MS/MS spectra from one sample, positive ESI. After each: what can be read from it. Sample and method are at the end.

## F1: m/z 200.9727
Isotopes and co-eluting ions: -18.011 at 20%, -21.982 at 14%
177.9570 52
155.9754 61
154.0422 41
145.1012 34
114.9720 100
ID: Likely inorganic or metal-containing ion. Estimated probability 0.65. Observed at 184 s. Collision energy 30.

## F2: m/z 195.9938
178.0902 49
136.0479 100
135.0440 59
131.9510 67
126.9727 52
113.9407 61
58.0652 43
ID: Likely inorganic or metal-containing ion. A better scan would help confirm this. Estimated probability 0.78. Observed at 184 s. Collision energy 30.

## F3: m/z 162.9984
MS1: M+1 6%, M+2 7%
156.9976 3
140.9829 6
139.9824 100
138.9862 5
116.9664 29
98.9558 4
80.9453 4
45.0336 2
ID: Likely inorganic or metal-containing ion. Estimated probability 0.80. Observed at 184 s. Collision energy 30.

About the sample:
Instrument: Thermo Orbitrap Exploris 120
Study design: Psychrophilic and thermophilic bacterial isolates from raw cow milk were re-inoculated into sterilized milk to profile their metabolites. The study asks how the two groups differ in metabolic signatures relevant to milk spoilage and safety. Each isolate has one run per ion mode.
Material: sterilized milk culture
Method: positive ion mode
Group: psychrophile
Treatment: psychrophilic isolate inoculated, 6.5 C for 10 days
Strain: isolate D73
Dataset: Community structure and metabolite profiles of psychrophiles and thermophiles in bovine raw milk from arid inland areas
